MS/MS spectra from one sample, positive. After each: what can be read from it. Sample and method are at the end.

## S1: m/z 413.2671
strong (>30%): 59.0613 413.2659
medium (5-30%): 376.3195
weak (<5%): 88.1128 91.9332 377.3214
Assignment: Ion formula C24H38NaO4+; adduct and structure open. A better scan would help confirm this. Some main peaks are unassigned, so the spectrum may be mixed. RT 4.6 min.

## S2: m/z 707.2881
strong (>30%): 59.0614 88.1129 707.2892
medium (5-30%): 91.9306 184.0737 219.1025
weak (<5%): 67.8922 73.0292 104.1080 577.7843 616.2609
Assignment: Ion formula probably C34H54KO9P2+. This ion alone may not settle the call. Some main peaks are unassigned, so the spectrum may be mixed. RT 4.5 min.

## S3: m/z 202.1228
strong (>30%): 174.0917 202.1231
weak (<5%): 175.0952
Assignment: Tentatively 6-ethoxy-2,4-dimethylquinoline, CCOc1ccc2nc(C)cc(C)c2c1 (C13H15NO, [M+H]+). Class: Quinolines and derivatives. Confidence 0.67. RT 4.7 min.
Assigned peaks: 174.0917 C11H12NO+; 202.1231 C13H16NO+ (precursor)
Possible structures for C13H15NO [M+H]+ (probability): 6-ethoxy-2,4-dimethylquinoline, CCOc1ccc2nc(C)cc(C)c2c1 0.67; not listed 0.33

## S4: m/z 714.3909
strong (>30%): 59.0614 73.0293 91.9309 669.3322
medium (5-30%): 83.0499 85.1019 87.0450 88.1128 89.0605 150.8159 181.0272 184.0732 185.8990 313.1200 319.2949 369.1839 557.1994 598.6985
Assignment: Small ions: 89.0605 C4H9O2+, 88.1128 C5H14N+, 87.0450 C4H7O2+, 85.1019 C6H13+, 73.0293 C3H5O2+, 59.0614 C2H7N2+. RT 4.5 min.

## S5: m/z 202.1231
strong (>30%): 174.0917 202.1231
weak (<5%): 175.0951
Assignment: Tentatively 6-ethoxy-2,4-dimethylquinoline, CCOc1ccc2nc(C)cc(C)c2c1 (C13H15NO, [M+H]+). Class: Quinolines and derivatives. Confidence 0.67. RT 4.5 min.
Assigned peaks: 174.0917 C11H12NO+; 202.1231 C13H16NO+ (precursor)
Possible structures for C13H15NO [M+H]+ (probability): 6-ethoxy-2,4-dimethylquinoline, CCOc1ccc2nc(C)cc(C)c2c1 0.67; not listed 0.33

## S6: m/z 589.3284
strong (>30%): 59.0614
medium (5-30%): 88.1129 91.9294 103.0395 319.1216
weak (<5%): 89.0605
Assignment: Small ions: 103.0395 C4H7O3+, 88.1129 C5H14N+, 59.0614 C2H7N2+. RT 4.6 min.

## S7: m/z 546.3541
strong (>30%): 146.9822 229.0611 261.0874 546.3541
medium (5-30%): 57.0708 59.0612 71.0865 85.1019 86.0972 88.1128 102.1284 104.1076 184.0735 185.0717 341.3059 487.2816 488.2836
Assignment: Probably LPC 18:0, C26H54NO7P, as [M+Na]+. Confidence 0.73. RT 4.7 min.
Assigned peaks: 57.0708 C4H9+; 71.0865 C5H11+; 85.1019 C6H13+; 86.0972 C5H12N+; 88.1128 C5H14N+; 102.1284 C6H16N+; 104.1076 C5H14NO+; 146.9822 C2H5NaO4P+; 229.0611 C8H15NaO4P+; 261.0874 C9H19NaO5P+; 341.3059 C21H41O3+; 487.2816 C23H45NaO7P+; 546.3541 C26H54NNaO7P+ (precursor)

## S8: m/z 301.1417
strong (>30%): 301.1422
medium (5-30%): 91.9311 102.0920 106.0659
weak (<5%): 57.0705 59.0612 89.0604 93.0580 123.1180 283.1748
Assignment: Small ions: 123.1180 C9H15+, 106.0659 C7H8N+, 89.0604 C4H9O2+, 59.0612 C2H7N2+, 57.0705 C4H9+. RT 4.6 min.

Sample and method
Sample origin: Homo sapiens
Acquired on: Q-Exactive
Preparation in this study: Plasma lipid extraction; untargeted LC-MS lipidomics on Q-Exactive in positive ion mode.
Clinical group: early-stage lung cancer
Material: plasma
Method: positive mode LC-MS, Q-Exactive
Project: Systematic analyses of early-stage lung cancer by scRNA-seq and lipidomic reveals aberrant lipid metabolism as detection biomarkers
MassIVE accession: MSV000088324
